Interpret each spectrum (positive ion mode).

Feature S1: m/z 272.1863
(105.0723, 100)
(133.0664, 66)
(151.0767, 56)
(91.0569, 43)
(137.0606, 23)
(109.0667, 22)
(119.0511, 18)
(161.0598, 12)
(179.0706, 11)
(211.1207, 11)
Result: Ion formula probably C14H26NO4+. The call may need more than this one scan. Much of the strong signal is not assigned to this ion. RT 2.6 min.

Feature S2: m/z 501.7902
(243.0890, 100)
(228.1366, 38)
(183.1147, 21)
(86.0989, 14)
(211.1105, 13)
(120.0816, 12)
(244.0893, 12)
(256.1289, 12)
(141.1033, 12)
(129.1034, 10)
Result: Low-mass fragments fit 129.1034 C6H13N2O+, 120.0816 C8H10N+. No formula scored well. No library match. RT 3.5 min.

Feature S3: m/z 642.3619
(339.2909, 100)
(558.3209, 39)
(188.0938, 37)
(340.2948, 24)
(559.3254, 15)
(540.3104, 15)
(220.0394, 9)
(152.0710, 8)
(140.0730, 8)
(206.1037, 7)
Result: No formula scored well. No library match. RT 6.5 min.

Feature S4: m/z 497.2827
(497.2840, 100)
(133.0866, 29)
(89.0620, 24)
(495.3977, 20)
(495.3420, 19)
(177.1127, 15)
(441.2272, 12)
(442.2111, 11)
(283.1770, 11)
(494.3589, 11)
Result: Ion formula C28H43NaO4P+; adduct and structure open. This ion alone may not settle the call. RT 8.0 min.

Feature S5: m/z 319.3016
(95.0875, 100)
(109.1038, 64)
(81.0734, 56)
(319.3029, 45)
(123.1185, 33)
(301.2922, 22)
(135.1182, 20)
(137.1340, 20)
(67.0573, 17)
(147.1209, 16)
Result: Ion formula C22H39O+; adduct and structure open. This ion alone may not settle the call. Much of the strong signal is not assigned to this ion. RT 8.8 min.

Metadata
Species: Mus musculus
MS platform: impact
Preparation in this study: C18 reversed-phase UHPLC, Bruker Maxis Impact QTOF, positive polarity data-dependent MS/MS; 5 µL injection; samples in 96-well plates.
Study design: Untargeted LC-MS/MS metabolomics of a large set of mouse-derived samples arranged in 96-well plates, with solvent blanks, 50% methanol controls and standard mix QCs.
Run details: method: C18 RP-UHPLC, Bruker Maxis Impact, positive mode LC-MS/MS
